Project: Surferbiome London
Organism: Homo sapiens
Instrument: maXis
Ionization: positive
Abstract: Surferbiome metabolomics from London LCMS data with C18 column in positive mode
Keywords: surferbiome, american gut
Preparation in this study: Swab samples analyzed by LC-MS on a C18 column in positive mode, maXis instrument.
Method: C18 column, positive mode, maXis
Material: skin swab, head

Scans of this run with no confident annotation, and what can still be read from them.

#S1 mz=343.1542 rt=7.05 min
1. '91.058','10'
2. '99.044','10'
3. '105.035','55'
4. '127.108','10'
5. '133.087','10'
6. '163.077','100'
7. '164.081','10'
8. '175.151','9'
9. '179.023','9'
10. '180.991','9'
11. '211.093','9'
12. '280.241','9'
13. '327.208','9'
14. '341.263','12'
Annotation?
Ion formula C20H23O5+; adduct and structure open.

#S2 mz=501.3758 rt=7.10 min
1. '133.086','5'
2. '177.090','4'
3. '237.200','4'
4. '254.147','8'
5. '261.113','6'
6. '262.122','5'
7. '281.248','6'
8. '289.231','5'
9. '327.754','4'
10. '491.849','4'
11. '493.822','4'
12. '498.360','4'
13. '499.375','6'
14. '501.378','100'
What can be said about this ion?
Tentative composition C26H54NaO7+. This ion alone may not settle the call.

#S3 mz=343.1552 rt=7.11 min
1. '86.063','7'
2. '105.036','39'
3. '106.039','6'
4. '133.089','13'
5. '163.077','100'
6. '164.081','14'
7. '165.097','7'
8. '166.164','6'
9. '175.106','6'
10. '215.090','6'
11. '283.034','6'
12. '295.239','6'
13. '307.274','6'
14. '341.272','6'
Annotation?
Ion formula C20H23O5+; adduct and structure open.

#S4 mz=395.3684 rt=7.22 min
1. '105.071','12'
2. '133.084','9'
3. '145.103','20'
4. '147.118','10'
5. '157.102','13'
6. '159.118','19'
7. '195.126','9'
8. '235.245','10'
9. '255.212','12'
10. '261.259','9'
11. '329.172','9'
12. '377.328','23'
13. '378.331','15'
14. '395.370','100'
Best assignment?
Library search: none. No formula scored well.

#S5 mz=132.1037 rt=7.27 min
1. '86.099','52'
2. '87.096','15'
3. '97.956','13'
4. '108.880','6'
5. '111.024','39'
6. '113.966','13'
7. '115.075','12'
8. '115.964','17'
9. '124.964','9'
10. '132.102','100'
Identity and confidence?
Ion formula C6H14NO2+; adduct and structure open.

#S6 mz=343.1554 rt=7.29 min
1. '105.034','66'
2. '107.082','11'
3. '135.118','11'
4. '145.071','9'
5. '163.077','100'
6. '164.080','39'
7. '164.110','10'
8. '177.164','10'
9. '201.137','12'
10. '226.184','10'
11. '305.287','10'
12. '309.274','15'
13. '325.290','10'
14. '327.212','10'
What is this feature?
Ion formula C20H23O5+; adduct and structure open. Much of the strong signal is not assigned to this ion.

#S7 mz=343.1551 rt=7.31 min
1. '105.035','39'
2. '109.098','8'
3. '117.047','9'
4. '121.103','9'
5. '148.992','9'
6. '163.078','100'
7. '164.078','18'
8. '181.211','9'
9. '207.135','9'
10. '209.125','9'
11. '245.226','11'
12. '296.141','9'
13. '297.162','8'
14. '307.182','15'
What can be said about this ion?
Ion formula C20H23O5+; adduct and structure open. Much of the strong signal is not assigned to this ion.

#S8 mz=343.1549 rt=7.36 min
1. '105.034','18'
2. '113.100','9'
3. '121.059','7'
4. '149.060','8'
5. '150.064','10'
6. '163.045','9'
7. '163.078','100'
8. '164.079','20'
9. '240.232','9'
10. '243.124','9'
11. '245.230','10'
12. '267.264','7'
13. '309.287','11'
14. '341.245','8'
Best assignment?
Ion formula C20H23O5+; adduct and structure open. Much of the strong signal is not assigned to this ion.

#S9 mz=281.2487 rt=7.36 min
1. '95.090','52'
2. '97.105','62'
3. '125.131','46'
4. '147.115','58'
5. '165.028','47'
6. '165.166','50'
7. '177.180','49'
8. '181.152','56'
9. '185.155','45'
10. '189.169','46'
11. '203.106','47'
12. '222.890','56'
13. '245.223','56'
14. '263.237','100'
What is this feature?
Tentative composition C18H33O2+. Much of the strong signal is not assigned to this ion.

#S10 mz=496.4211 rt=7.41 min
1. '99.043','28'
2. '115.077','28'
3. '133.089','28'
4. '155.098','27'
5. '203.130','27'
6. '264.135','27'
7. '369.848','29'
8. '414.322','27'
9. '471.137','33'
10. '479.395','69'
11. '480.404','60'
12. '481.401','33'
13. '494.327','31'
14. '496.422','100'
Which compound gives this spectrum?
Tentative composition C26H58NO7+. This scan alone may not settle the call.

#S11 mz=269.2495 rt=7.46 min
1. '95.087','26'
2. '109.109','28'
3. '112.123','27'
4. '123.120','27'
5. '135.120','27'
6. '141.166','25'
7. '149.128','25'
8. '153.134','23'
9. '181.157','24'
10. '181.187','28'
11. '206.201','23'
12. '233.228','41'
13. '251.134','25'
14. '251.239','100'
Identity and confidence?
Tentative composition C17H33O2+. This scan alone may not settle the call. Much of the strong signal is not assigned to this ion.

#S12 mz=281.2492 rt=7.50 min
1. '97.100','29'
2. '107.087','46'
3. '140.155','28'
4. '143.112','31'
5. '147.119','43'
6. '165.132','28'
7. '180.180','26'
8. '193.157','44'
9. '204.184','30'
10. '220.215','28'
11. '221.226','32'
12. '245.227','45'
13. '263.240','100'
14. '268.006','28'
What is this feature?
Tentative composition C18H33O2+. Much of the strong signal is not assigned to this ion.

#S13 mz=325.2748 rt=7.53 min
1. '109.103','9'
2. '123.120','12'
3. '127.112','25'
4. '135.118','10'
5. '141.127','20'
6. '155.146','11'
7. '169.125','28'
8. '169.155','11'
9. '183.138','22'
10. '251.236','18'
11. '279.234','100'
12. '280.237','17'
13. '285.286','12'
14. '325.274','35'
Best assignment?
Tentative composition C20H37O3+.

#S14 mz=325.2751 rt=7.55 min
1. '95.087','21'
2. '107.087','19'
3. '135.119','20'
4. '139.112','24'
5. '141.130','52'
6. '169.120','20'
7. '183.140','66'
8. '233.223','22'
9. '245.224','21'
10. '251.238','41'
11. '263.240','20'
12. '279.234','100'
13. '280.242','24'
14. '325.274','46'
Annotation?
Ion formula C20H37O3+; adduct and structure open. This scan alone may not settle the call. Much of the strong signal is not assigned to this ion.

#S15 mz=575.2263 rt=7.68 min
1. '221.136','13'
2. '231.991','12'
3. '244.170','12'
4. '261.112','24' = C15H17O4+
5. '263.159','13' = C14H24NaO3+
6. '279.032','12'
7. '337.106','84' = C20H17O5+
8. '338.112','15'
9. '365.136','100'
10. '366.143','14'
11. '366.186','13'
12. '387.246','12'
13. '573.387','14'
14. '573.433','14'
Identity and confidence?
Likely formula C31H36O9 ([M+Na]+, ion C31H36NaO9+). This scan alone may not settle the call.

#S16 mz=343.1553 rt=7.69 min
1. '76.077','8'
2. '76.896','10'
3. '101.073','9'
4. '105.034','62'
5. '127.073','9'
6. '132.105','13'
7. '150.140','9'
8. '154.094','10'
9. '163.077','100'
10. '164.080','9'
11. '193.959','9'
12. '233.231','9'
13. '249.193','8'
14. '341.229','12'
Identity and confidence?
Ion formula C20H23O5+; adduct and structure open.

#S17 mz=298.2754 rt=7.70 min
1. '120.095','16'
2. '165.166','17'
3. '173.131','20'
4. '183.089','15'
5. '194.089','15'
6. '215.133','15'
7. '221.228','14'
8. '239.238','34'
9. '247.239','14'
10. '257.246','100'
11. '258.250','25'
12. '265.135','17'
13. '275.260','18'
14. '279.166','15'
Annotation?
Tentative composition C18H36NO2+. Much of the strong signal is not assigned to this ion.

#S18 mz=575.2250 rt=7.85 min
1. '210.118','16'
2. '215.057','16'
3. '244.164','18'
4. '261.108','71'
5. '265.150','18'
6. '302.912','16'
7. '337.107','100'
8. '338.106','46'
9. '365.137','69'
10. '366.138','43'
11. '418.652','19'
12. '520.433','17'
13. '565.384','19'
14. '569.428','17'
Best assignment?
Tentative composition C31H36NaO9+. This scan alone may not settle the call.

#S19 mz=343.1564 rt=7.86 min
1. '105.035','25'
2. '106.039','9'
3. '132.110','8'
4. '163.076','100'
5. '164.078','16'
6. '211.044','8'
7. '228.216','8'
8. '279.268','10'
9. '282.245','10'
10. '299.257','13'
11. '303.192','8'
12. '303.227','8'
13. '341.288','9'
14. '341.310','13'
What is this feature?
Ion formula C20H23O5+; adduct and structure open. This scan alone may not settle the call.

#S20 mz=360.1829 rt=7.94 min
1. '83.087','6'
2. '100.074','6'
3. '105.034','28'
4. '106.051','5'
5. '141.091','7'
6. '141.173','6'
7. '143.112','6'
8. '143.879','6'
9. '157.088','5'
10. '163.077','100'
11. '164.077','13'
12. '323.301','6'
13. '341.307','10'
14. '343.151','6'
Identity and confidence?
Ion formula C20H26NO5+; adduct and structure open. This scan alone may not settle the call.

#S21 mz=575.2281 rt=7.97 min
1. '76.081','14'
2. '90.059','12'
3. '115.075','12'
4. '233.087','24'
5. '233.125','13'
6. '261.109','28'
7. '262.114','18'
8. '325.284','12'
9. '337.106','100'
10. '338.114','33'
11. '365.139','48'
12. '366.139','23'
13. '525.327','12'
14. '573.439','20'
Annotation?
Tentative composition C31H36NaO9+. This scan alone may not settle the call.

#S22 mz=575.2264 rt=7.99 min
1. '87.047','23'
2. '165.046','11'
3. '165.082','12'
4. '233.081','21'
5. '257.035','16'
6. '261.111','53' = C15H17O4+
7. '261.171','11'
8. '337.106','100' = C20H17O5+
9. '337.142','20' = C21H21O4+
10. '338.104','21'
11. '365.135','62'
12. '517.309','11'
13. '556.261','12'
14. '573.436','21'
Identity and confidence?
Tentative composition C31H36NaO9+. This scan alone may not settle the call.

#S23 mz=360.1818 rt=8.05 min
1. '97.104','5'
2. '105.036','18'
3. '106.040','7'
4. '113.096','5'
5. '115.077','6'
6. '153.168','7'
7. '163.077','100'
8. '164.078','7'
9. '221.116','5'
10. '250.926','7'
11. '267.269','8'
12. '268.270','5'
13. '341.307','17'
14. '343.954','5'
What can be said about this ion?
Ion formula C20H26NO5+; adduct and structure open.

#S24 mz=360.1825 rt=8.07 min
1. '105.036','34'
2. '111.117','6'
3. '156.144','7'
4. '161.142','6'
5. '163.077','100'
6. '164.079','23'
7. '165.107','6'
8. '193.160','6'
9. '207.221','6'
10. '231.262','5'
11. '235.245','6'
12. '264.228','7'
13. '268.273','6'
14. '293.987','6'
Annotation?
Ion formula C20H26NO5+; adduct and structure open. This scan alone may not settle the call.

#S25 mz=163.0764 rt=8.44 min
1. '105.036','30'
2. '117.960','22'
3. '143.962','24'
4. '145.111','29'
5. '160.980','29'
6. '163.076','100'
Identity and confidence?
Tentative composition C10H11O2+. This scan alone may not settle the call.

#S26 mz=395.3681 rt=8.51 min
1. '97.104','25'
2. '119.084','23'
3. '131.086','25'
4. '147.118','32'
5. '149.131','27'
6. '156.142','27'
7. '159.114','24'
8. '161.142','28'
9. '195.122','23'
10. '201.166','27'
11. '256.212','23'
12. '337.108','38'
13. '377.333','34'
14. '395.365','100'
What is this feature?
Tentative composition C29H47+. This scan alone may not settle the call. Much of the strong signal is not assigned to this ion.

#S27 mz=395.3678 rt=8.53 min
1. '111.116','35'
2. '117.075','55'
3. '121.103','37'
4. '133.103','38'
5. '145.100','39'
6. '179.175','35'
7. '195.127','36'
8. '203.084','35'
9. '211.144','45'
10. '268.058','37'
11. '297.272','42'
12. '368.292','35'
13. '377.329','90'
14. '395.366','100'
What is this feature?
Tentative composition C29H47+. This scan alone may not settle the call. Much of the strong signal is not assigned to this ion.

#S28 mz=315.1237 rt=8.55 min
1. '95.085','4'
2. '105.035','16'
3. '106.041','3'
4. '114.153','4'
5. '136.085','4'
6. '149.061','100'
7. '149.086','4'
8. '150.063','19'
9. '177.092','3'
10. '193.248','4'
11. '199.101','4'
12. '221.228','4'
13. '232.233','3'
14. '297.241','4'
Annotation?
Tentative composition C18H19O5+. This scan alone may not settle the call.

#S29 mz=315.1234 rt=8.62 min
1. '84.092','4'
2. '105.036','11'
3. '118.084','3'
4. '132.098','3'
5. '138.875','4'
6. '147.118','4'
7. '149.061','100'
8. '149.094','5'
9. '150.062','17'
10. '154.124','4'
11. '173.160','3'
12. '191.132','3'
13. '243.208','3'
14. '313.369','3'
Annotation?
Tentative composition C18H19O5+. This scan alone may not settle the call. Much of the strong signal is not assigned to this ion.
